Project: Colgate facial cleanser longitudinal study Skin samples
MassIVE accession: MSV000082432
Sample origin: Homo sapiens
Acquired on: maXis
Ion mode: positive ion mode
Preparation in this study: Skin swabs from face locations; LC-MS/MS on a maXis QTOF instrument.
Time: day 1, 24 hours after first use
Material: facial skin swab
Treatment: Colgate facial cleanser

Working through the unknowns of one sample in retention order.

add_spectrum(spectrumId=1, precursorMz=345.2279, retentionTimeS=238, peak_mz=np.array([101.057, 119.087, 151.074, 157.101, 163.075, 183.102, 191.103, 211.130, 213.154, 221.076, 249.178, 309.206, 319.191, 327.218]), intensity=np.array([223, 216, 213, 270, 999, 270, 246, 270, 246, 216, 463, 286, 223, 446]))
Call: Losses from the precursor: H2O to 327.218, 2 H2O to 309.206. By mass alone: 157.101 C12H13+. No confident formula. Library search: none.

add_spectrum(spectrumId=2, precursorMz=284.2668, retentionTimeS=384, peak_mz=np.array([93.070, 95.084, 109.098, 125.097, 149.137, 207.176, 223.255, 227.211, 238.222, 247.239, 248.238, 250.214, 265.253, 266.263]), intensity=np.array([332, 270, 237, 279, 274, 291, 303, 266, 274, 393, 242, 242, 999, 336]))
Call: No confident formula. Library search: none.

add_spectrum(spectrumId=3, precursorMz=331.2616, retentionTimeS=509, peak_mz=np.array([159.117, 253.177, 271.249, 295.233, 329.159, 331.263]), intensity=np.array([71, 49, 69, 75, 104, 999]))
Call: The ion is C20H36NaO2+. This ion alone may not settle the call.

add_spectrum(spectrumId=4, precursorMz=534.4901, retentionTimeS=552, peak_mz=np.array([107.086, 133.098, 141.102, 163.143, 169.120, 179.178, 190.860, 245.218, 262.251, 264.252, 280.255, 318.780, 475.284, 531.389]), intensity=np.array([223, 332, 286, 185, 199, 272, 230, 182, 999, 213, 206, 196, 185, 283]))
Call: By mass alone: 163.143 C7H19N2O2+, 107.086 C8H11+. No confident formula. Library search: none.
